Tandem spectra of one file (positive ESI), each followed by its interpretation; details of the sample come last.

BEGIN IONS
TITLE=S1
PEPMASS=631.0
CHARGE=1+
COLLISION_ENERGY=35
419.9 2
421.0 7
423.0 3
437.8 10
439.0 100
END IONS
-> Likely inorganic or metal-containing ion. Estimated probability 0.65. Elutes at 8.6 min.

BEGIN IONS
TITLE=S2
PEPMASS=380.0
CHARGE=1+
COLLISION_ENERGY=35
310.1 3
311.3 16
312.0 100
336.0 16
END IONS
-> Likely inorganic or metal-containing ion. This scan alone may not settle the call. Estimated probability 0.78. Elutes at 8.6 min.

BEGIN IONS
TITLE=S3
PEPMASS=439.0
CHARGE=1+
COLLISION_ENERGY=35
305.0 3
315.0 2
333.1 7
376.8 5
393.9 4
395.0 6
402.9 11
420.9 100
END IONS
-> Likely inorganic or metal-containing ion. This scan alone may not settle the call. Estimated probability 0.78. Elutes at 8.6 min.

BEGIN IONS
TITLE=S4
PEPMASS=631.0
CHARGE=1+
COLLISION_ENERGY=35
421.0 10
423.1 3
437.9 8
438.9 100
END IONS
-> Likely inorganic or metal-containing ion. Estimated probability 0.65. Elutes at 8.6 min.

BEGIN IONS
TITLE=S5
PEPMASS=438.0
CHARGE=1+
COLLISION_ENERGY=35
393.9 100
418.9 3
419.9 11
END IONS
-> Likely inorganic or metal-containing ion. Estimated probability 0.65. Elutes at 8.6 min.

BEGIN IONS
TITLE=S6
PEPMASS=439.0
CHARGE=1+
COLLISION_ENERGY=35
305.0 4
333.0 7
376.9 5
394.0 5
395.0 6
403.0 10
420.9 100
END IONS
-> Likely inorganic or metal-containing ion. This scan alone may not settle the call. Estimated probability 0.78. Elutes at 8.6 min.

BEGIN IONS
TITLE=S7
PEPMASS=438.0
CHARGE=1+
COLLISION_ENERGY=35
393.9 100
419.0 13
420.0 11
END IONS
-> Likely inorganic or metal-containing ion. This scan alone may not settle the call. Estimated probability 0.78. Elutes at 8.6 min.

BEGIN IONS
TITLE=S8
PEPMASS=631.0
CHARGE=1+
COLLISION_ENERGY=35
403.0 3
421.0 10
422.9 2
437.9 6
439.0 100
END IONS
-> Likely inorganic or metal-containing ion. Estimated probability 0.65. Elutes at 8.6 min.

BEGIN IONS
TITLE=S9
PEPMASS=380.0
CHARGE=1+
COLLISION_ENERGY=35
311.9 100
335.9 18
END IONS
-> Likely inorganic or metal-containing ion. Estimated probability 0.65. Elutes at 8.6 min.

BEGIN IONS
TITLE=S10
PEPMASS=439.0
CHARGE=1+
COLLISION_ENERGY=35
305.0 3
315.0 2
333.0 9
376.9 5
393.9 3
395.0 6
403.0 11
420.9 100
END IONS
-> Likely inorganic or metal-containing ion. This scan alone may not settle the call. Estimated probability 0.78. Elutes at 8.6 min.

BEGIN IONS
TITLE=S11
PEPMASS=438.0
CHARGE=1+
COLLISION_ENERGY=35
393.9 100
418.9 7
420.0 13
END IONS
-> Likely inorganic or metal-containing ion. Estimated probability 0.80. Elutes at 8.6 min.

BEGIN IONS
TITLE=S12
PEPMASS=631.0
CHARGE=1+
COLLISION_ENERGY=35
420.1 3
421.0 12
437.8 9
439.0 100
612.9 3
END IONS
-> Likely inorganic or metal-containing ion. Estimated probability 0.65. Elutes at 8.6 min.

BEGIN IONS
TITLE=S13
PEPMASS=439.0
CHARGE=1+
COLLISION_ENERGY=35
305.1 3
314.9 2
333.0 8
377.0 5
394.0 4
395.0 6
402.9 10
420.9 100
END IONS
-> Likely inorganic or metal-containing ion. This scan alone may not settle the call. Estimated probability 0.78. Elutes at 8.7 min.

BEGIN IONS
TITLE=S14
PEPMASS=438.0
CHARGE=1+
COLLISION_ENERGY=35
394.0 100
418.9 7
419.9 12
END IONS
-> Likely inorganic or metal-containing ion. This scan alone may not settle the call. Estimated probability 0.78. Elutes at 8.7 min.

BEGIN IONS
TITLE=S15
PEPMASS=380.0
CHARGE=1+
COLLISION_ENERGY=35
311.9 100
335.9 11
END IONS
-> Likely inorganic or metal-containing ion. This scan alone may not settle the call. Estimated probability 0.78. Elutes at 8.7 min.

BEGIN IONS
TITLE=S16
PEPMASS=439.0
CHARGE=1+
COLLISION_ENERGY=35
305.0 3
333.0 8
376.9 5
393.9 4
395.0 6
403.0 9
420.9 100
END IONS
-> Likely inorganic or metal-containing ion. This scan alone may not settle the call. Estimated probability 0.78. Elutes at 8.7 min.

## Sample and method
Listed for the study as a whole: Allium tuberosum, Allium fistulosum x Allium tuberosum, Allium fistulosum, blank sample
Mass spectrometer: LTQ-FT (Thermo Fisher Scientific)
This injection: tissue: leaf; organism: Allium tuberosum; cultivar: Kinumidori
Data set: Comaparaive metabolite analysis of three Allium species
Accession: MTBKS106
